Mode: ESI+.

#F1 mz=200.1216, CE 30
MZ 200.1213 INT 999 C9H18N3S+ precursor
MZ 141.0481 INT 905 C6H9N2S+
MZ 126.0246 INT 144 C5H6N2S+•
MZ 60.0809 INT 111 C3H10N+
MZ 110.0212 INT 33
MZ 97.0135 INT 25
MZ 182.0814 INT 22
MZ 158.9961 INT 21
MZ 97.0284 INT 14
MZ 68.0494 INT 11
-> Best ion formula, uncertain: C9H18N3S+.

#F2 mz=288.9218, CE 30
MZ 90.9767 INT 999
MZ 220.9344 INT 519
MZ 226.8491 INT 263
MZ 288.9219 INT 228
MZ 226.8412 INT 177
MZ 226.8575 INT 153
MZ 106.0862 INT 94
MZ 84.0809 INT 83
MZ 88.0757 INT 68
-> Reads as inorganic or metal-containing ion.

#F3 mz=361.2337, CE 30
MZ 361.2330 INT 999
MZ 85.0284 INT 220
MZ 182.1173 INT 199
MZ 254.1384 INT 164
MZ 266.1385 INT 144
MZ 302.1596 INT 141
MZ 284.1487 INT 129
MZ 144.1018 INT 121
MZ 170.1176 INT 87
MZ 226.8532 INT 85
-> Ranked ion formulas (unconfirmed): C17H33N2O6+ 0.11. Neutral losses: C3H9N to 302.1596. Low-mass fragments fit 170.1176 C9H16NO2+, 144.1018 C7H14NO2+, 85.0284 C4H5O2+.

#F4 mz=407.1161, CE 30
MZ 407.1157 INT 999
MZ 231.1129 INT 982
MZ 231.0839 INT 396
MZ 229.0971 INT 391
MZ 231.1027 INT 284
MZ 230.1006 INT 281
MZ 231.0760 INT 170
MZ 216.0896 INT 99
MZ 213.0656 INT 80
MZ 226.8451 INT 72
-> Best ion formula, uncertain: C14H24NaO12+. Another ion of the same compound would help confirm this.

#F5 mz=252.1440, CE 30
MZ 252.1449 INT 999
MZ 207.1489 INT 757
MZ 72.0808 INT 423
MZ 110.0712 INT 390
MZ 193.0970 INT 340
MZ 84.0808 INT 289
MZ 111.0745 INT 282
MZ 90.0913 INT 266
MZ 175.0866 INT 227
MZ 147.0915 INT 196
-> Neutral losses: C6H10O5 to 90.0913, C6H12O6 to 72.0808. Low-mass fragments fit 147.0915 C9H11N2+, 110.0712 C5H8N3+, 90.0913 C4H12NO+, 84.0808 C5H10N+, 72.0808 C4H10N+. Commonly read as 110.0712 (histidine immonium), 84.0808 (lysine or pipecolate immonium), though other structures fit.

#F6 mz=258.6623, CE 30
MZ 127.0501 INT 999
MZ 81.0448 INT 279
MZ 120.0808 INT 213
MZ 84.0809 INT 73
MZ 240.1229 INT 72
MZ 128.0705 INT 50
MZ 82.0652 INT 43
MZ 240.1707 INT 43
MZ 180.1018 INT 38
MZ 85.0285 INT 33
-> Unassigned.

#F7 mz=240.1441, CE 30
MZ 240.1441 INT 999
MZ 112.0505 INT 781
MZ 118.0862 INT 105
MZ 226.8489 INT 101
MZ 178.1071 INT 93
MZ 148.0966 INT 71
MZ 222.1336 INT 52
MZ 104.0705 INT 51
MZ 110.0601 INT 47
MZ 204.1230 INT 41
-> Low-mass fragments fit 148.0966 C6H14NO3+, 118.0862 C5H12NO2+, 112.0505 C4H6N3O+, 104.0705 C4H10NO2+.

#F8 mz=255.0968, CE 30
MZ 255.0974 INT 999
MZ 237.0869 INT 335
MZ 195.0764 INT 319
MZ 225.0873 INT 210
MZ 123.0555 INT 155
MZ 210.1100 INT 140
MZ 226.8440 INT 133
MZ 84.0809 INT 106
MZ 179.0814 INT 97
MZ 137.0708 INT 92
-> Ranked ion formulas (unconfirmed): C11H15N2O5+ 0.89. Top candidate: [M+H]+ of C11H14N2O5. If C11H15N2O5+: peaks explained: 237.0869 C11H13N2O4+, 225.0873 C10H13N2O4+, 195.0764 C9H11N2O3+, 179.0814 C9H11N2O2+, 137.0708 C7H9N2O+, 123.0555 C6H7N2O+, 84.0809 C5H10N+. Neutral losses: H2O to 237.0869, CH2O to 225.0873, C2H4O2 to 195.0764, C5H8O4 to 123.0555.

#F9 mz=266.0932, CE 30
MZ 266.0933 INT 999 C10H17N3NaO2S+ precursor
MZ 104.1071 INT 951 C5H14NO+ choline
MZ 179.0251 INT 825 C6H8N2NaOS+
MZ 192.0565 INT 677 C7H11N3NaS+
MZ 87.0441 INT 199 C4H7O2+
MZ 163.0305 INT 194 C6H8N2NaS+
MZ 207.0801 INT 194
MZ 116.0707 INT 186 C5H10NO2+ (piece *C(C(=O)[O-])[N+](C)(C)C)
MZ 85.0285 INT 164 C4H5O2+
MZ 226.8436 INT 144
-> [M+Na]+ of C10H17N3O2S, probably S-methyl-ergothioneine, CSc1ncc(CC(C(=O)[O-])[N+](C)(C)C)[nH]1. Another ion of the same compound would help confirm this.

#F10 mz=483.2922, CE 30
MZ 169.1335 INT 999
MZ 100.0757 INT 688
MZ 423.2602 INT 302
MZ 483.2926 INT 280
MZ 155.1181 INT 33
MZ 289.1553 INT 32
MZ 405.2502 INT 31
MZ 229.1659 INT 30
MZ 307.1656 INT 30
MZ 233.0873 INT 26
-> Ranked ion formulas (unconfirmed): C22H39N6O6+ 0.36. Low-mass fragments fit 169.1335 C9H17N2O+, 100.0757 C5H10NO+.

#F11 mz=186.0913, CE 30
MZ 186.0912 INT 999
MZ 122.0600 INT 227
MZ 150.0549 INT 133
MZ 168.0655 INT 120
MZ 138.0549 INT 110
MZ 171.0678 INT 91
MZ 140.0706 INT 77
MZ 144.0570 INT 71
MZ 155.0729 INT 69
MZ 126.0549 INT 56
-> Best ion formula, uncertain: C12H12NO+.

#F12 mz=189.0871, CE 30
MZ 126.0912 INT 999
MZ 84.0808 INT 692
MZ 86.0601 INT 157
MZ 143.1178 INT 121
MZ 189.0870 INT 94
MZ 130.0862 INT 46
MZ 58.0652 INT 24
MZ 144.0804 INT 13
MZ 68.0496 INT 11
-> The ion is C7H13N2O4+. Possibly formed in the source.

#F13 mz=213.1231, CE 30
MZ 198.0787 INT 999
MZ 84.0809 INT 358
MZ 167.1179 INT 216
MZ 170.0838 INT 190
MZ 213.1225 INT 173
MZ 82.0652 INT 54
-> Best ion formula, uncertain: C10H17N2O3+. This spectrum alone may not be enough to confirm it.

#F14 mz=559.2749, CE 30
MZ 347.2220 INT 999 C21H31O4+
MZ 329.2112 INT 698 C21H29O3+
MZ 226.8467 INT 625
MZ 559.2742 INT 504 C27H43O12+ precursor
MZ 365.2321 INT 433 C21H33O5+
MZ 269.1898 INT 342 C19H25O+
MZ 226.8525 INT 338
MZ 251.1796 INT 248 C19H23+
MZ 147.1168 INT 190 C11H15+
MZ 311.2010 INT 188
-> Best ion formula, uncertain: C27H43O12+.

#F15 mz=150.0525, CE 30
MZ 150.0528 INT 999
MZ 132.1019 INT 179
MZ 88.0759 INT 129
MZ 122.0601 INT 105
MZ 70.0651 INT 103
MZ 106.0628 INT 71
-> The ion is C6H9NNaO2+. Another ion of the same compound would help confirm this.

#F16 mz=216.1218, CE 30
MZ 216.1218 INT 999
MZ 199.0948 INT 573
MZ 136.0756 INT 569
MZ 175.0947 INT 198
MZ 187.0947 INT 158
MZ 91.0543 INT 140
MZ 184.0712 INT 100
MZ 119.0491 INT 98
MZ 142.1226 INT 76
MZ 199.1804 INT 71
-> Best ion formula, uncertain: C13H15N2O+. What was isolated is the M+1 isotope of that ion.

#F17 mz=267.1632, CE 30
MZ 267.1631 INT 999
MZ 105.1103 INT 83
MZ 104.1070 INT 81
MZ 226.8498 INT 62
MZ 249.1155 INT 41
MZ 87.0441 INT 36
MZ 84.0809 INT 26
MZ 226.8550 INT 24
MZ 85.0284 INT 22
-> Best ion formula, uncertain: C11H24NO6+. What was isolated is the M+1 isotope of that ion.

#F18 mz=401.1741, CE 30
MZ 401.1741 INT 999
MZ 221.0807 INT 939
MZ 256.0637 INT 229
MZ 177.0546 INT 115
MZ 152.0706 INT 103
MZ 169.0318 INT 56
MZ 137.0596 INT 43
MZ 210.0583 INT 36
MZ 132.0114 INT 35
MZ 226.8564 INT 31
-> Ranked ion formulas (unconfirmed): C18H29N2O6S+ 0.33. Low-mass fragments fit 152.0706 C8H10NO2+.

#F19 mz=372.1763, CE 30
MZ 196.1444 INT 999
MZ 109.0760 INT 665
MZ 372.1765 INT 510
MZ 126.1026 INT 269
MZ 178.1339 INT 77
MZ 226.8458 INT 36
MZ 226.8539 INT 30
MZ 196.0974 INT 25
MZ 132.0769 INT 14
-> Ranked ion formulas (unconfirmed): C16H26N3O7+ 0.80. If C16H26N3O7+: main product ions: 196.1444 C10H18N3O+, 178.1339 C10H16N3+, 126.1026 C6H12N3+, 109.0760 C6H9N2+. Neutral losses: C6H8O6 to 196.1444.

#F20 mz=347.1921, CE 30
MZ 147.0764 INT 999 C5H11N2O3+
MZ 347.1931 INT 543 C14H27N4O6+ precursor
MZ 130.0498 INT 489 C5H8NO3+
MZ 70.0652 INT 452 C4H8N+
MZ 86.0965 INT 441 C5H12N+
MZ 234.1083 INT 380 C8H16N3O5+
MZ 246.1167 INT 204
MZ 226.8520 INT 187
MZ 84.0444 INT 168 C4H6NO+
MZ 71.0685 INT 152
-> Tentatively Ile-Ser-Gln, CCC(C)C(N)C(=O)NC(CO)C(=O)NC(CCC(N)=O)C(=O)O or a related isomer (C14H26N4O6, [M+H]+).
Chance of each structure for C14H26N4O6 [M+H]+: Ile-Ser-Gln, CCC(C)C(N)C(=O)NC(CO)C(=O)NC(CCC(N)=O)C(=O)O (32%) | something else (68%)

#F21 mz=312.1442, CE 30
MZ 150.0914 INT 999 C9H12NO+
MZ 312.1442 INT 592 C15H22NO6+ precursor
MZ 85.0285 INT 137 C4H5O2+
MZ 226.8491 INT 72
MZ 226.8466 INT 63
MZ 91.0542 INT 45 C7H7+
MZ 135.0678 INT 36
MZ 119.0490 INT 35
MZ 121.0645 INT 26
MZ 123.1166 INT 25
-> Best ion formula, uncertain: C15H22NO6+.
Chance of each structure for C15H21NO6 [M+H]+: OCC1OC(ON=CCCc2ccccc2)C(O)C(O)C1O (12%) | something else (88%)

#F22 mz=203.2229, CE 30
MZ 112.1120 INT 999
MZ 129.1386 INT 887 C7H17N2+ (piece *CCCCNCCCN)
MZ 203.2229 INT 619 C10H27N4+ precursor
MZ 70.0652 INT 261 C4H8N+
MZ 116.0706 INT 222
MZ 71.0604 INT 179 C3H7N2+
MZ 121.0429 INT 177
MZ 84.0808 INT 172 C5H10N+
MZ 72.0808 INT 153 C4H10N+
MZ 88.0870 INT 107 C3H10N3+
-> [M+H]+ of C10H26N4, probably Spermine, NCCCNCCCCNCCCN. Class: Organonitrogen compounds.
Chance of each structure for C10H26N4 [M+H]+: Spermine, NCCCNCCCCNCCCN (84%) | something else (16%)

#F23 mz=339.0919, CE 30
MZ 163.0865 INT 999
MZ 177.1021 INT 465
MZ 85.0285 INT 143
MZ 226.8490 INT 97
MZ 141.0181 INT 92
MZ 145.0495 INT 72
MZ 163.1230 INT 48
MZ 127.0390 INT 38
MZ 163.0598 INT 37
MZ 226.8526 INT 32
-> Best ion formula, uncertain: C12H19O11+. Much of the strong signal is not assigned to this ion.

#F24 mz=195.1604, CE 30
MZ 195.1603 INT 999 C10H19N4+ precursor
MZ 136.1120 INT 424 C9H14N+
MZ 70.0652 INT 365 C4H8N+
MZ 112.0869 INT 260 C5H10N3+
MZ 122.0270 INT 172
MZ 89.0598 INT 157
MZ 45.0335 INT 82
MZ 109.0760 INT 82 C6H9N2+
MZ 178.1337 INT 75 C10H16N3+
MZ 133.0858 INT 52
-> Likely formula C10H18N4 ([M+H]+, ion C10H19N4+).

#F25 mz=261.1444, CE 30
MZ 261.1446 INT 999 C11H21N2O5+ precursor
MZ 215.1389 INT 548 C10H19N2O3+
MZ 84.0809 INT 507 C5H10N+
MZ 110.0964 INT 223 C7H12N+
MZ 130.0862 INT 181 C6H12NO2+
MZ 156.1019 INT 170 C8H14NO2+
MZ 243.1425 INT 107
MZ 127.0502 INT 92 C5H7N2O2+
MZ 219.1338 INT 62 C9H19N2O4+
MZ 173.1284 INT 61 C8H17N2O2+
-> Tentatively CC(=O)NC(CCCCNC(C)C(=O)O)C(=O)O or a related isomer (C11H20N2O5, [M+H]+).
Chance of each structure for C11H20N2O5 [M+H]+: CC(=O)NC(CCCCNC(C)C(=O)O)C(=O)O (37%) | something else (63%)

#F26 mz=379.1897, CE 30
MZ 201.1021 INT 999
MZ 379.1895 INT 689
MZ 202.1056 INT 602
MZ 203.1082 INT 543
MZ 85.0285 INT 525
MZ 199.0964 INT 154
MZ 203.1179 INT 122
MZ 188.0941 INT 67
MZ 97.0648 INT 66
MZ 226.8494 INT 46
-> Low-mass fragments fit 97.0648 C6H9O+, 85.0285 C4H5O2+.

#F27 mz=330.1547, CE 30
MZ 150.0914 INT 999 C9H12NO+
MZ 312.1443 INT 459 C15H22NO6+
MZ 136.0618 INT 438
MZ 330.1555 INT 98 C15H24NO7+ precursor
MZ 226.8490 INT 84
MZ 85.0286 INT 64 C4H5O2+
MZ 91.0544 INT 52 C7H7+
MZ 135.0678 INT 40
MZ 97.0284 INT 30
MZ 119.0490 INT 26
-> Best ion formula, uncertain: C15H24NO7+.

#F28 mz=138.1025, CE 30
MZ 138.1024 INT 999 C7H12N3+ precursor
MZ 109.0760 INT 203 C6H9N2+
MZ 94.0652 INT 35 C6H8N+
MZ 110.0600 INT 27
MZ 92.0496 INT 9 C6H6N+
MZ 96.0443 INT 8
MZ 97.0761 INT 5
-> Likely formula C7H11N3 ([M+H]+, ion C7H12N3+).

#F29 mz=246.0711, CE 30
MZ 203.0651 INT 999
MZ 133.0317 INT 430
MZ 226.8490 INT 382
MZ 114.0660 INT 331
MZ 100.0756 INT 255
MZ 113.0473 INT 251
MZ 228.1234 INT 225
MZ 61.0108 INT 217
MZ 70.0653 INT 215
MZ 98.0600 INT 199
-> Neutral losses: HNCO to 203.0651. Low-mass fragments fit 114.0660 C4H8N3O+.

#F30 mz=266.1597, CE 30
MZ 266.1596 INT 999 C11H24NO6+ precursor
MZ 104.1070 INT 187 C5H14NO+
MZ 116.0706 INT 49 C5H10NO2+
MZ 87.0441 INT 43 C4H7O2+
MZ 248.1128 INT 35
MZ 85.0285 INT 34 C4H5O2+
MZ 98.0601 INT 24 C5H8NO+
MZ 226.8494 INT 24
MZ 145.0495 INT 19 C6H9O4+
MZ 99.0441 INT 18 C5H7O2+
-> Best ion formula, uncertain: C11H24NO6+.
Chance of each structure: 5-aminopentyl beta-mannopyranoside, NCCCCCOC1OC(CO)C(O)C(O)C1O as [M+H]+ (15%) | C[N+](C)(C)CCOC1OC(CO)C(O)C(O)C1O as [M]+ (10%) | 3-(5-aminopentoxy)-6-(hydroxymethyl)oxane-2,4,5-triol, NCCCCCOC1C(O)OC(CO)C(O)C1O as [M+H]+ (6%) | 2-(hydroxymethyl)-6-(pentan-3-ylamino)oxyoxane-3,4,5-triol, CCC(CC)NOC1OC(CO)C(O)C(O)C1O as [M+H]+ (6%) | something else (63%)
